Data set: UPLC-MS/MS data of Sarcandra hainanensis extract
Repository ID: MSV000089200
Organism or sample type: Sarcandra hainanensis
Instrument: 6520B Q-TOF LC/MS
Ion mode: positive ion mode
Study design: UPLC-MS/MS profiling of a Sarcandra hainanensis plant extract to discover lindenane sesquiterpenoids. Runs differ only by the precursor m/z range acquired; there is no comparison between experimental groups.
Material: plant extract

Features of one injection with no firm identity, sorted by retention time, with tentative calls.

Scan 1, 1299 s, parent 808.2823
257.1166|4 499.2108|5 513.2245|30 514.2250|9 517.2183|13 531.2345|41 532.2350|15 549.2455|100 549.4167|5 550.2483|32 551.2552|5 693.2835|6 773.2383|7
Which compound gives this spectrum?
Ion formula C38H50NO16S+; adduct and structure open. This scan alone may not settle the call. Estimated probability 0.96.

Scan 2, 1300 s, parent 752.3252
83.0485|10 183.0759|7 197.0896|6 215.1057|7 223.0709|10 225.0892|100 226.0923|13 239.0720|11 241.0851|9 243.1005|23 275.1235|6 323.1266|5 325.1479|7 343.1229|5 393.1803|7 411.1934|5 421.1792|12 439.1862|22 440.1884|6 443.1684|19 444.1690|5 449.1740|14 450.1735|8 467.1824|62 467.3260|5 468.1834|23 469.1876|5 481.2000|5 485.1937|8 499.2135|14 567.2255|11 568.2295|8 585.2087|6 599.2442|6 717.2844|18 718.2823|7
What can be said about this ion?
Tentative composition C40H50NO13+. This scan alone may not settle the call. Estimated probability 0.77.

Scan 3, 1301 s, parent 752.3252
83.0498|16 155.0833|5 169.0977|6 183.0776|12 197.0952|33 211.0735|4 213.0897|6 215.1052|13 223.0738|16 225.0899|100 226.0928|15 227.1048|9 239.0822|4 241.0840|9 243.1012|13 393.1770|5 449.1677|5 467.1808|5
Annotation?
Likely formula C40H46O13 ([M+NH4]+, ion C40H50NO13+). Estimated probability 0.77.
Candidates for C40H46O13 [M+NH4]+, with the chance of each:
CC=C(C)C(=O)OCC1(O)C2CC2C2(C)C1CC1=C(COC(=O)CCC(=O)O)C(=O)OC13C1C(=C(C)C(=O)OC)C(=O)C(O)C4(C)C1=C(CC32)C1CC14, p=0.10
none of these, p=0.90

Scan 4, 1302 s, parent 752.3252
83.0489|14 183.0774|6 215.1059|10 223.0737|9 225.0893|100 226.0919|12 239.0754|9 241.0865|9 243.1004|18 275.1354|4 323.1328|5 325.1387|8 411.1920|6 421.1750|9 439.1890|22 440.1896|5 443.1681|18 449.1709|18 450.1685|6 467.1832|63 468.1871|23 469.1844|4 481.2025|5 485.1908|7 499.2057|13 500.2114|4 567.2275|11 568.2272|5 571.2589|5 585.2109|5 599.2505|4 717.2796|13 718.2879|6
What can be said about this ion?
Tentative composition C40H50NO13+. This scan alone may not settle the call. Estimated probability 0.77.

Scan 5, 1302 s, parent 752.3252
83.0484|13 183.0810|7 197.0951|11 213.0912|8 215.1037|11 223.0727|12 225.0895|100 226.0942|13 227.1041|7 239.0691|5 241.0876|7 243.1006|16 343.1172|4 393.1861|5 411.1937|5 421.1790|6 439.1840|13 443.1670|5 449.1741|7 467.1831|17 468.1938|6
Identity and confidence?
Likely formula C40H46O13 ([M+NH4]+, ion C40H50NO13+). Estimated probability 0.78.
Candidates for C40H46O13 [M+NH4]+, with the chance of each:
CC=C(C)C(=O)OCC1(O)C2CC2C2(C)C1CC1=C(COC(=O)CCC(=O)O)C(=O)OC13C1C(=C(C)C(=O)OC)C(=O)C(O)C4(C)C1=C(CC32)C1CC14, p=0.10
none of these, p=0.90

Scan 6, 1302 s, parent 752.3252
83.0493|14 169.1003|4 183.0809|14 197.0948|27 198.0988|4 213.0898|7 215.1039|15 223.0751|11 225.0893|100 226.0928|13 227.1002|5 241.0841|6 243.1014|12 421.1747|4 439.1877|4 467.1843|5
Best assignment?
Likely formula C40H46O13 ([M+NH4]+, ion C40H50NO13+). Estimated probability 0.78.
Candidates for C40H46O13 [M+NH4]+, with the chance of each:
CC=C(C)C(=O)OCC1(O)C2CC2C2(C)C1CC1=C(COC(=O)CCC(=O)O)C(=O)OC13C1C(=C(C)C(=O)OC)C(=O)C(O)C4(C)C1=C(CC32)C1CC14, p=0.10
none of these, p=0.90

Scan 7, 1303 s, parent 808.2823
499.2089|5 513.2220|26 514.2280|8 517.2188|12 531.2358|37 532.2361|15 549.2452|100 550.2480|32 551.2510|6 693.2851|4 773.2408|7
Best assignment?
Ion formula C38H50NO16S+; adduct and structure open. This scan alone may not settle the call. Estimated probability 0.96.

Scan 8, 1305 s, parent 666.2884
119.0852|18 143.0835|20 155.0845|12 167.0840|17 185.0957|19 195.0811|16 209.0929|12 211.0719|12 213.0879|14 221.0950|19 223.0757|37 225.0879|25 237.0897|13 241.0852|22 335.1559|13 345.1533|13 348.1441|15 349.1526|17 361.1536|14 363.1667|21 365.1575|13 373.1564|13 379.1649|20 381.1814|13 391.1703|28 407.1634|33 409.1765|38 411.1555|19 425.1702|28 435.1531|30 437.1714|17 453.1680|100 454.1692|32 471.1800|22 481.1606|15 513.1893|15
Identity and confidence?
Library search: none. No confident formula. Fragments with one fitting formula: 155.0845 C12H11+, 119.0852 C9H11+.

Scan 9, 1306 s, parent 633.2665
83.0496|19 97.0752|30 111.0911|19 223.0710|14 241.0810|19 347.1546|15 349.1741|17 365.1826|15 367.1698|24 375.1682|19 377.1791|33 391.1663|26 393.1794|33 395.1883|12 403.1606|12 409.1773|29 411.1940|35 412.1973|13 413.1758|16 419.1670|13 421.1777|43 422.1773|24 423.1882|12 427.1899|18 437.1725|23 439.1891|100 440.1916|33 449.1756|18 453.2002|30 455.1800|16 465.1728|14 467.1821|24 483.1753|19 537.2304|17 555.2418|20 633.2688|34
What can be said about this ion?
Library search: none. No confident formula. Fragments with one fitting formula: 111.0911 C6H11N2+, 97.0752 C5H9N2+, 83.0496 C5H7O+.

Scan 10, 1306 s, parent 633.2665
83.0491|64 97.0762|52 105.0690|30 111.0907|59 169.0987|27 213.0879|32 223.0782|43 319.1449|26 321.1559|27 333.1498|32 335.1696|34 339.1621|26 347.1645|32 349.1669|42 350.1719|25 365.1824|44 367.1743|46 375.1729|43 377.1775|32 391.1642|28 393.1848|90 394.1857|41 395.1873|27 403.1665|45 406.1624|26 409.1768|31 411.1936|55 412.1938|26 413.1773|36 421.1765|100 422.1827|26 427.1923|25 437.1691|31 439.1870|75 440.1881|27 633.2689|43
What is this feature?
Tentative composition C36H41O10+. Estimated probability 0.54.

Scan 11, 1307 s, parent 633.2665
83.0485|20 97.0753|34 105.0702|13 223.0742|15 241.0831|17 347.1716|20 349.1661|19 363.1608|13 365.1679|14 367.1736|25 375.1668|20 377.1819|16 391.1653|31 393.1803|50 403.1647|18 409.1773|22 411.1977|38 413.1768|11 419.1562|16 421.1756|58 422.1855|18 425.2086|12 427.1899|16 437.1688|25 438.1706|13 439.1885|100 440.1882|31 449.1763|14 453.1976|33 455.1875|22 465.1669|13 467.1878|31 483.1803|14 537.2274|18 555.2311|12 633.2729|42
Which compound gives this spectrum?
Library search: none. No confident formula. Fragments with one fitting formula: 105.0702 C8H9+, 97.0753 C5H9N2+.

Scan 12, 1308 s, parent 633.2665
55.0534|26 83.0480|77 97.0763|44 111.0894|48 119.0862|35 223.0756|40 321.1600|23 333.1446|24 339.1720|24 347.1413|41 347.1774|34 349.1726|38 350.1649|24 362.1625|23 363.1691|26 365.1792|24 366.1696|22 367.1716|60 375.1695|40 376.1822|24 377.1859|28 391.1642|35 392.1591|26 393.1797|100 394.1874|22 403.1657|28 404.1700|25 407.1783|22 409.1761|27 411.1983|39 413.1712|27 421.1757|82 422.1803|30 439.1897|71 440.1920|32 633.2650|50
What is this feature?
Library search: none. No confident formula. Fragments with one fitting formula: 119.0862 C9H11+, 97.0763 C5H9N2+, 55.0534 C4H7+.

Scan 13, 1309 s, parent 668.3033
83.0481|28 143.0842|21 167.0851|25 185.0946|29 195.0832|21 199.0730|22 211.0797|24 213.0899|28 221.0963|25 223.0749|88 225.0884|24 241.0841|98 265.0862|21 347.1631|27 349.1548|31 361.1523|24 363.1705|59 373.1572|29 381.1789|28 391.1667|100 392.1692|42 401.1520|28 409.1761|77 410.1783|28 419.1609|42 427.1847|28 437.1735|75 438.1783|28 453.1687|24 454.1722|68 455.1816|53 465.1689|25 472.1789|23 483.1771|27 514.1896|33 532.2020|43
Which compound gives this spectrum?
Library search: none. No confident formula.

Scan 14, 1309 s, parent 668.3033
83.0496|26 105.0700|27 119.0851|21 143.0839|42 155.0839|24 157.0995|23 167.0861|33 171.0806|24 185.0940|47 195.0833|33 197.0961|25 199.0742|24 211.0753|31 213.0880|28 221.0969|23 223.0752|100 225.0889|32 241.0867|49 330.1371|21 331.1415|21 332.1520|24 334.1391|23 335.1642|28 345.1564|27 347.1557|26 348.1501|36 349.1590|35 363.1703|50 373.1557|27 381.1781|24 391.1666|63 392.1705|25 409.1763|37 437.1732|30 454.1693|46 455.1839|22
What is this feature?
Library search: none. Formula candidates: C31H51NNaO11S+ (100% of fragment height). Fragments with one fitting formula: 119.0851 C9H11+, 105.0700 C8H9+, 83.0496 C5H7O+.

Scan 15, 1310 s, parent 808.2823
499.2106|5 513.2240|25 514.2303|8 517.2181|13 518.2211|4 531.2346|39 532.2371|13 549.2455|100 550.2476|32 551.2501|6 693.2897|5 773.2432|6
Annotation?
Ion formula C38H50NO16S+; adduct and structure open. This scan alone may not settle the call. Estimated probability 0.96.

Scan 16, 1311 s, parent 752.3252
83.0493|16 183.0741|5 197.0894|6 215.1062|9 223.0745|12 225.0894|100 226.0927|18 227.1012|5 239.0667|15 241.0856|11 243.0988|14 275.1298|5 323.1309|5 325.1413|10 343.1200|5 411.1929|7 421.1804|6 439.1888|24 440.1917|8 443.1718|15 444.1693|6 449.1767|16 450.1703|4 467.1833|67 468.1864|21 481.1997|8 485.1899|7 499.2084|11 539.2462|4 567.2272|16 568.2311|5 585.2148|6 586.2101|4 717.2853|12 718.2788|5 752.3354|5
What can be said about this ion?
Likely formula C40H46O13 ([M+NH4]+, ion C40H50NO13+). This scan alone may not settle the call. Estimated probability 0.73.
